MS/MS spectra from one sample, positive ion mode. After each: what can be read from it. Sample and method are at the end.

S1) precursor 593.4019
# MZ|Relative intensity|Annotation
593.404|100|C32H58NaO8+ (precursor)
213.076|60|C10H13O5+
533.383|32|
591.392|28|
481.279|21|C24H42NaO8+
479.268|16|
195.063|13|C8H12NaO4+
421.252|13|C22H38NaO6+
167.075|9|
367.139|8|
149.058|7|
105.070|7|C8H9+
482.278|7|
269.139|6|C14H21O5+
312.194|6|
137.133|6|C10H17+
283.125|5|
215.097|5|
160.116|4|
214.076|4|
487.275|4|
193.050|4|C10H9O4+
-> Tentatively tris(2-ethylhexyl) 2-acetyloxypropane-1,2,3-tricarboxylate, CCCCC(CC)COC(=O)CC(CC(=O)OCC(CC)CCCC)(OC(C)=O)C(=O)OCC(CC)CCCC (C32H58O8, [M+Na]+). Estimated probability 0.53. RT = 524 s.
Structure candidates for C32H58O8 [M+Na]+, most likely first: tris(2-ethylhexyl) 2-acetyloxypropane-1,2,3-tricarboxylate, CCCCC(CC)COC(=O)CC(CC(=O)OCC(CC)CCCC)(OC(C)=O)C(=O)OCC(CC)CCCC 0.53 | CC(=O)OC(CC(=O)OCCCCCC(C)C)(CC(=O)OCCCCCC(C)C)C(=O)OCCCCCC(C)C 0.06 | not listed 0.41

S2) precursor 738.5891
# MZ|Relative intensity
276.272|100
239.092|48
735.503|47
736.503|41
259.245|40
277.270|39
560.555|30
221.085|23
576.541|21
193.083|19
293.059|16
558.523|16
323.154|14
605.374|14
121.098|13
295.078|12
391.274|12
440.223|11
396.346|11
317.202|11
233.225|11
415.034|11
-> Composition C43H80NO8+; not identified further. A better scan would help confirm this. Much of the strong signal is not assigned to this ion. RT = 558 s

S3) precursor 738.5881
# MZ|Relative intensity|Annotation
276.266|100|C19H34N+
239.099|34|
277.275|30|
294.278|25|C19H36NO+
558.521|19|
735.506|16|
560.535|16|C37H70NO2+
276.228|15|
259.242|13|C19H31+
264.271|13|
221.083|12|
193.086|12|C11H13O3+
301.290|12|C22H37+
735.432|10|
525.480|10|
277.242|9|
396.345|9|C24H46NO3+
428.360|9|
300.292|8|
409.171|8|
147.067|8|
736.477|8|
-> Likely formula C43H79NO8 ([M+H]+, ion C43H80NO8+). Likely class: Sphingolipids. Estimated probability 0.84. RT = 560 s

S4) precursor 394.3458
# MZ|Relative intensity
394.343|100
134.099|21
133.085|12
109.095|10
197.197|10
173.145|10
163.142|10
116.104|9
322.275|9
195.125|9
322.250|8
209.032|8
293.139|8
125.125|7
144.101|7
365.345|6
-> Ion formula probably C28H44N+. RT = 545 s

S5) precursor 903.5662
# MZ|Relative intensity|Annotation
625.268|100|C35H37N4O7+
903.562|99|C55H75N4O7+ (precursor)
626.281|89|C36H40N3O7+
565.243|52|C33H33N4O5+
607.255|44|C35H35N4O6+
305.981|42|
538.263|41|
886.559|40|
900.595|32|
219.176|28|C15H23O+
901.580|25|
816.054|21|
535.399|20|
539.253|20|
885.535|20|
695.410|19|
608.598|17|
581.270|17|C34H37N4O5+
632.424|17|
624.288|17|
169.165|17|
789.665|17|
-> Ion formula probably C55H75N4O7+. A better scan would help confirm this. Estimated probability 0.76. RT = 534 s.
Structure candidates for C55H74N4O7 [M+H]+, most likely first: C=Cc1c(C)c2cc3nc(c4c5nc(cc6[nH]c(cc1[nH]2)c(C)c6CC)C(C)=C5C(=O)OC4(O)C(=O)OC)C(CCC(=O)OCC=C(C)CCCC(C)CCCC(C)CCCC(C)C)C3C 0.11 | C=Cc1c(C)c2cc3nc(c4c5nc(cc6[nH]c(cc1[nH]2)c(C)c6CC)C(C)=C5C1(O)OOC41C(=O)OC)C(CCC(=O)OCC=C(C)CCCC(C)CCCC(C)CCCC(C)C)C3C 0.04 | not listed 0.85

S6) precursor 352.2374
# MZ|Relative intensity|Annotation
352.237|100|C22H30N3O+ (precursor)
282.158|74|C17H20N3O+
212.079|19|
283.162|15|
252.113|10|C15H14N3O+
322.194|9|
350.195|7|
184.077|5|C12H10NO+
254.142|4|
266.126|4|
248.097|4|
308.133|4|
236.138|4|
223.882|4|
281.340|4|
336.199|3|
284.294|3|
267.124|3|
225.119|3|
257.051|3|
282.236|2|
-> Tentatively CCC(C)(C)c1cc(-n2nc3ccccc3n2)c(O)c(C(C)(C)CC)c1 or a related isomer (C22H29N3O, [M+H]+). Likely class: Azoles. A better scan would help confirm this. Estimated probability 0.66. RT = 530 s.
Structure candidates for C22H29N3O [M+H]+, most likely first: CCC(C)(C)c1cc(-n2nc3ccccc3n2)c(O)c(C(C)(C)CC)c1 0.30 | not listed 0.70

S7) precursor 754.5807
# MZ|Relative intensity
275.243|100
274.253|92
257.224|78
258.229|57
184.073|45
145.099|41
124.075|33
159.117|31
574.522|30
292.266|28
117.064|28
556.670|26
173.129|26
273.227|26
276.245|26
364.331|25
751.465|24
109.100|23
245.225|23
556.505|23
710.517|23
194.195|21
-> Mass differences fit C6H12O6 to 574.522. Fragments with one fitting formula: 159.117 C12H15+. RT = 511 s

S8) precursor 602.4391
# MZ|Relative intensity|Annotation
602.444|100|C34H61NNaO6+ (precursor)
490.315|33|C26H45NNaO6+
600.422|21|
491.318|16|
488.302|15|C26H43NNaO6+
314.177|6|C19H24NO3+
172.103|5|
489.331|5|
377.169|5|
378.184|4|
546.378|4|C30H53NNaO6+
202.068|4|C6H13NNaO5+
233.132|4|
183.115|4|
179.161|4|
360.188|4|
145.098|4|
111.121|4|
378.256|4|
193.031|4|
352.945|4|
364.680|3|
-> Ion formula probably C34H61NNaO6+. Estimated probability 0.59. RT = 532 s

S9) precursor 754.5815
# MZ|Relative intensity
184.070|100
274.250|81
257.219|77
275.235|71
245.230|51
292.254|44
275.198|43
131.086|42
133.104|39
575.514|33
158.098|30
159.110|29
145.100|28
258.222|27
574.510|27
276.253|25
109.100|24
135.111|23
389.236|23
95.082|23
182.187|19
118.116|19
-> Fragments with one fitting formula: 131.086 C10H11+. RT = 514 s

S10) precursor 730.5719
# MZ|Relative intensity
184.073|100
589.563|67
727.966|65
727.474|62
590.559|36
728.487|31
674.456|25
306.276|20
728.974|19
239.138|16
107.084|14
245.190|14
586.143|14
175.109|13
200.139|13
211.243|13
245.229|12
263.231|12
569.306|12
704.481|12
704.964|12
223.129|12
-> Ion formula probably C41H81NO7P+. Much of the strong signal is not assigned to this ion. RT = 524 s

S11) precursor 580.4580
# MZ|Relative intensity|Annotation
264.122|100|C14H18NO4+
262.108|38|C14H16NO4+
236.130|29|C13H18NO3+
190.120|27|
218.117|27|C13H16NO2+
192.139|26|C12H18NO+
220.095|25|C12H14NO3+
150.087|20|
265.126|20|
163.109|17|
193.143|15|C9H21O4+
166.131|11|
219.120|10|
237.132|8|
280.121|8|
109.068|7|
282.151|7|C18H20NO2+
246.111|7|C14H16NO3+
220.210|7|
229.128|6|
179.176|6|
173.108|6|
-> Ion formula probably C34H62NO6+. This ion alone may not settle the call. Estimated probability 0.67. RT = 533 s

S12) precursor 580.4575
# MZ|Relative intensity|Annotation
264.122|100|C14H18NO4+
236.124|46|
190.122|38|C12H16NO+
218.120|34|
163.112|32|C11H15O+
150.086|28|
265.126|22|
192.137|22|C12H18NO+
220.092|16|
193.086|14|C11H13O3+
165.123|13|
262.112|12|
150.119|11|
191.105|10|C12H15O2+
210.116|10|
168.107|10|
145.100|9|C11H13+
140.080|9|
209.130|9|
264.083|8|
365.280|8|
246.120|8|
-> Ion formula probably C34H62NO6+. This ion alone may not settle the call. Estimated probability 0.60. RT = 534 s

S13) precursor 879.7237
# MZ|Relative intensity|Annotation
451.358|100|
452.362|54|
469.368|22|
471.240|21|
247.093|14|C12H16NaO4+
470.366|13|
181.052|12|
425.366|12|C26H49O4+
321.130|12|
603.531|11|
228.164|11|
371.140|10|
501.302|10|
264.102|10|
525.254|10|
778.372|10|
238.140|10|
737.543|9|C48H74NaO4+
440.193|9|
260.139|9|
394.119|9|
423.193|9|
-> Ion formula probably C58H96NaO4+. A better scan would help confirm this. Estimated probability 0.87. RT = 520 s

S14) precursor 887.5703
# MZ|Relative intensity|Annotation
591.260|100|C35H35N4O5+
609.269|62|C35H37N4O6+
592.266|28|
608.251|21|
610.277|20|
550.244|15|
869.572|14|
549.237|11|C34H33N2O5+
607.250|9|C35H35N4O6+
531.241|7|C33H31N4O3+
548.241|7|C35H34NO5+
575.263|7|C35H35N4O4+
559.255|6|
183.115|6|
579.248|6|C35H35N2O6+
592.343|5|
589.472|5|
537.268|5|C29H37N4O6+
622.019|5|
655.328|5|
609.338|4|
429.368|4|C24H49N2O4+
-> Ion formula probably C55H75N4O6+. Estimated probability 0.58. RT = 545 s.
Structure candidates for C55H74N4O6 [M+H]+, most likely first: Bacteriochlorophyll B, CC=C1c2cc3[nH]c4c(c3C)C(=O)C(C(=O)OC)c4c3nc(cc4[nH]c(cc(n2)C1C)c(C(C)=O)c4C)C(C)C3CCC(=O)OCC=C(C)CCCC(C)CCCC(C)CCCC(C)C 0.20 | not listed 0.80

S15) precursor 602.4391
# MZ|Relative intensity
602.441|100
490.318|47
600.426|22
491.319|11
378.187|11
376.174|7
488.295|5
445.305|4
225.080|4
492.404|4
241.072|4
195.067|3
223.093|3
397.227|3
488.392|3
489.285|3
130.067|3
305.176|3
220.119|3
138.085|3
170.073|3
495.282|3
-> Ion formula probably C34H61NNaO6+. RT = 534 s

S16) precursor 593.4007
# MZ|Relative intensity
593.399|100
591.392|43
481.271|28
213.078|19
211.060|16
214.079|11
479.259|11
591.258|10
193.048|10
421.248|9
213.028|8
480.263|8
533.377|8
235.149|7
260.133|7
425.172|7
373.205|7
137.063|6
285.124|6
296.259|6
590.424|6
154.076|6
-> Composition C32H58NaO8+; not identified further. A better scan would help confirm this. RT = 522 s

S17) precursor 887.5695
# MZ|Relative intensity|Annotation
591.251|100|C36H35N2O6+
609.268|65|C35H37N4O6+
608.261|63|
592.261|45|
610.268|31|
607.259|28|C35H35N4O6+
887.580|20|
559.238|19|C34H31N4O4+
869.580|13|
870.562|12|
558.281|12|C34H40NO6+
97.069|10|
355.069|10|
611.256|9|
532.231|9|
534.239|9|C33H32N3O4+
549.255|9|
594.421|8|
390.998|7|
561.259|7|C37H37O5+
515.256|7|
629.621|7|
-> Ion formula probably C55H75N4O6+. Likely class: Tetrapyrroles and derivatives. Estimated probability 0.60. RT = 544 s.
Structure candidates for C55H74N4O6 [M+H]+, most likely first: Bacteriochlorophyll B, CC=C1c2cc3[nH]c4c(c3C)C(=O)C(C(=O)OC)c4c3nc(cc4[nH]c(cc(n2)C1C)c(C(C)=O)c4C)C(C)C3CCC(=O)OCC=C(C)CCCC(C)CCCC(C)CCCC(C)C 0.19 | C=Cc1c2[nH]c(c1C)C=C1NC(=C3c4[nH]c(c(C)c4C(=O)C3C(=O)OC)C=c3[nH]c(c(C=O)c3CC)=C2)C(CCC(=O)OCC=C(C)CCCC(C)CCCC(C)CCCC(C)C)C1C 0.05 | C=Cc1c(C)c2[nH]c1=CC1=C(C=O)C(CC)C(=Cc3[nH]c4c(c3C)C(=O)C(C(=O)OC)C4=C3N=C(C=2)C(C)C3CCC(=O)OCC=C(C)CCCC(C)CCCC(C)CCCC(C)C)N1 0.03 | C=Cc1c(=CO)c2cc3nc(c4c5nc(cc6[nH]c(cc1[nH]2)c(C)c6CC)=C(C)C5=C(O)C4C(=O)OC)C(CCC(=O)OCC=C(C)CCCC(C)CCCC(C)CCCC(C)C)C3C 0.03 | not listed 0.70

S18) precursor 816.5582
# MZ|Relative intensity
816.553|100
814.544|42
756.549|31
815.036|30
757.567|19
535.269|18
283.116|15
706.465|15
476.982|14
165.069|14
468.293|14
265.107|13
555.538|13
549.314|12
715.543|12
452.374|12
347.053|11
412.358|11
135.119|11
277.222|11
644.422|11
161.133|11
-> Fragments with one fitting formula: 161.133 C12H17+. RT = 553 s

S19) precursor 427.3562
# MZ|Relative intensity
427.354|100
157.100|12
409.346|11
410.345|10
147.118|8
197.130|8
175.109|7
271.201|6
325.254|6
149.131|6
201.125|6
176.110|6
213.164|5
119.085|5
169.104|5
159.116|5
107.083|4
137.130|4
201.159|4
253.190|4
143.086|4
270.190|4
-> Composition C29H47O2+; not identified further. RT = 511 s

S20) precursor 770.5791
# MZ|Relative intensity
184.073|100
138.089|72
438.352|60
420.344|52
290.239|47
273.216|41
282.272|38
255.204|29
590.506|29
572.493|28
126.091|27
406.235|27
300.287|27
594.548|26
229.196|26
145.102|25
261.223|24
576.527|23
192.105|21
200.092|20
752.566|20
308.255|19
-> Mass differences fit H2O to 752.566, C6H8O6 to 594.548. Fragments with one fitting formula: 145.102 C11H13+. RT = 514 s

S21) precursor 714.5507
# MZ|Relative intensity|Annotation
262.252|100|C18H32N+
263.248|14|
516.477|13|C34H62NO2+
280.259|10|
534.489|10|C34H64NO3+
250.249|9|
575.495|8|
535.498|4|
576.495|4|
234.224|4|
517.483|4|
228.085|3|
281.266|3|
135.117|3|
696.562|3|
536.506|3|
519.501|3|
95.081|3|
460.277|3|
251.254|3|
518.498|2|
201.127|2|
-> Tentatively the lipid HexCer 34:2;O3 (C40H75NO9, [M+H]+). Estimated probability 0.67. RT = 517 s

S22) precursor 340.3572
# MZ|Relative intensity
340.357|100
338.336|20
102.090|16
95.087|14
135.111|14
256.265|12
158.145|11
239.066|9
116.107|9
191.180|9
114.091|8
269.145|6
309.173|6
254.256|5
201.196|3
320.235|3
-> Ion formula probably C22H46NO+. A better scan would help confirm this. RT = 538 s

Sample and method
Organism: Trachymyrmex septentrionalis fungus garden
Acquired on: maXis
Method: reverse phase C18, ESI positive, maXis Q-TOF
Latitude and longitude as deposited: 30.34 N, 84.25 W
Material: fungus garden
Extract: dichloromethane-methanol 2:1
Study: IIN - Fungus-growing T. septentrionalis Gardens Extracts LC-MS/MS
